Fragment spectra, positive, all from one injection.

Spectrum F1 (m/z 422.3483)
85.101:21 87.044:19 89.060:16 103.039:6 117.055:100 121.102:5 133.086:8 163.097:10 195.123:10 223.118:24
[M+NH4]+ of C22H44O6; a weak lead is methyl 2-[2-[2-(2-tridecoxyethoxy)ethoxy]ethoxy]acetate, CCCCCCCCCCCCCOCCOCCOCCOCC(=O)OC or something close to it. Likely class: Carboxylic acids and derivatives. (p = 0.61). RT = 671 s.
Peak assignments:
85.101 C6H13+
87.044 C4H7O2+
103.039 C4H7O3+
117.055 C5H9O3+
121.102 C9H13+
163.097 C7H15O4+
195.123 C8H19O5+
223.118 C9H19O6+
Ranked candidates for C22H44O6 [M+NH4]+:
methyl 2-[2-[2-(2-tridecoxyethoxy)ethoxy]ethoxy]acetate, CCCCCCCCCCCCCOCCOCCOCCOCC(=O)OC, p=0.61
other, p=0.39

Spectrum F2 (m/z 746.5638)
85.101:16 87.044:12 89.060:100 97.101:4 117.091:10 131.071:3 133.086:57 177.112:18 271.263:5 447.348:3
[M+NH4]+ of C37H76O13; a weak lead is CCCCCCCCCCCCCOCCOCCOCCOCCOCCOCCOCCOCCOCCOCCOCCOCCO or something close to it. (p = 0.51). RT = 661 s.
Peak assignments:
85.101 C6H13+
87.044 C4H7O2+
89.060 C4H9O2+
97.101 C7H13+
117.091 C6H13O2+
133.086 C6H13O3+
177.112 C8H17O4+
271.263 C17H35O2+
Ranked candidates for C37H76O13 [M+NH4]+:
CCCCCCCCCCCCCOCCOCCOCCOCCOCCOCCOCCOCCOCCOCCOCCOCCO, p=0.37
CC(C)CCCCCCCCCCOCCOCCOCCOCCOCCOCCOCCOCCOCCOCCOCCOCCO, p=0.04
other, p=0.59

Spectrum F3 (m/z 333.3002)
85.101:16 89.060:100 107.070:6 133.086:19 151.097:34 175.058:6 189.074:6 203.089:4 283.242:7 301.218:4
[M+H]+ of C19H40O4; a weak lead is 2-[2-(2-tridecoxyethoxy)ethoxy]ethanol, CCCCCCCCCCCCCOCCOCCOCCO or something close to it. Likely class: Organooxygen compounds. (p = 0.51). RT = 669 s.
Peak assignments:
85.101 C6H13+
107.070 C4H11O3+
151.097 C6H15O4+
Ranked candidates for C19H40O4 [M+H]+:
2-[2-(2-tridecoxyethoxy)ethoxy]ethanol, CCCCCCCCCCCCCOCCOCCOCCO, p=0.18
other, p=0.82

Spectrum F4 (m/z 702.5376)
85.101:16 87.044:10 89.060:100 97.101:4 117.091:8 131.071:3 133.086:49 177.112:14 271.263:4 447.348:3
Likely formula C35H72O12 ([M+NH4]+, ion C35H76NO12+). Likely class: Organooxygen compounds. (p = 0.80). RT = 661 s.
Peak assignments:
85.101 C6H13+
87.044 C4H7O2+
89.060 C4H9O2+
97.101 C7H13+
117.091 C6H13O2+
133.086 C6H13O3+
177.112 C8H17O4+
Ranked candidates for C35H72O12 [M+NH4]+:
CCCCCCCCCCCCCOCCOCCOCCOCCOCCOCCOCCOCCOCCOCCOCCO, p=0.47
CC(C)CCCCCCCCCCOCCOCCOCCOCCOCCOCCOCCOCCOCCOCCOCCO, p=0.04
other, p=0.49

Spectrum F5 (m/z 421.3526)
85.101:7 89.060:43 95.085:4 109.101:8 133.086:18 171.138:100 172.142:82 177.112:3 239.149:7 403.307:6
Likely formula C23H48O6 ([M+H]+, ion C23H49O6+). (p = 0.75). RT = 668 s.
Peak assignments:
85.101 C6H13+
109.101 C8H13+
171.138 C10H19O2+
239.149 C10H23O6+
Ranked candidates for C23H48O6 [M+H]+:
2-[2-[2-[2-(2-tridecoxyethoxy)ethoxy]ethoxy]ethoxy]ethanol, CCCCCCCCCCCCCOCCOCCOCCOCCOCCO, p=0.26
other, p=0.74

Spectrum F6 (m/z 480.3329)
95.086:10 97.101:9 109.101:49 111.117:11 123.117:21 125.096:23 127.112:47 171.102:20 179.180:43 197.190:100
The ion is C27H46NO6+. A better scan would help confirm this. (p = 0.93). RT = 670 s.
Peak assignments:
95.086 C7H11+
97.101 C7H13+
109.101 C8H13+
111.117 C8H15+
123.117 C9H15+
125.096 C8H13O+
127.112 C8H15O+
171.102 C9H15O3+
179.180 C13H23+
197.190 C13H25O+

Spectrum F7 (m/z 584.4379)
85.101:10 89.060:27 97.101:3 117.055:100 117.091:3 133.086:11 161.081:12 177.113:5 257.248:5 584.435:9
[M+NH4]+ of C29H58O10; a weak lead is CCCCCCCCCCCCOCCOCCOCCOCCOCCOCCOCCOCC(=O)OC or something close to it. Likely class: Carboxylic acids and derivatives. (p = 0.61). RT = 665 s.
Peak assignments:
85.101 C6H13+
89.060 C4H9O2+
117.055 C5H9O3+
133.086 C6H13O3+
161.081 C7H13O4+
177.113 C8H17O4+
257.248 C16H33O2+
584.435 C29H62NO10+ (precursor)
Ranked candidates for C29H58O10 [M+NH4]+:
CCCCCCCCCCCCOCCOCCOCCOCCOCCOCCOCCOCC(=O)OC, p=0.61
other, p=0.39

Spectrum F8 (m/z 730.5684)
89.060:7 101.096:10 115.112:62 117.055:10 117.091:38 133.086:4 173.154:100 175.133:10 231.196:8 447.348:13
Likely formula C37H76O12 ([M+NH4]+, ion C37H80NO12+). Likely class: Organooxygen compounds. (p = 0.90). RT = 668 s.
Peak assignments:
89.060 C4H9O2+
101.096 C6H13O+
115.112 C7H15O+
117.055 C5H9O3+
117.091 C6H13O2+
173.154 C10H21O2+
175.133 C9H19O3+
231.196 C13H27O3+
Ranked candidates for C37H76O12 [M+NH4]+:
CCCCOCC(C)OCC(C)OCC(C)OCC(C)OCC(C)OCC(C)OCC(C)OCC(C)OCC(C)OCC(C)OCC(C)O, p=0.38
CCCCOC(C)COC(C)COC(C)COC(C)COC(C)COC(C)COC(C)COC(C)COC(C)COC(C)COC(C)CO, p=0.13
CCCCOCCCOCCCOCCCOCCCOCCCOCCCOCCCOCCCOCCCOCCCOCCCO, p=0.03
other, p=0.46

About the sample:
Source given for the study: environmental samples
Acquired on: Q Exactive
Study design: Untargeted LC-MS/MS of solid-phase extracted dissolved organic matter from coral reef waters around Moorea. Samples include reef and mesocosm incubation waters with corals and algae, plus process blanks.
Setting: coral reef, Moorea
Material: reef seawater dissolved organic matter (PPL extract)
Extract: solid-phase extraction (PPL)
Data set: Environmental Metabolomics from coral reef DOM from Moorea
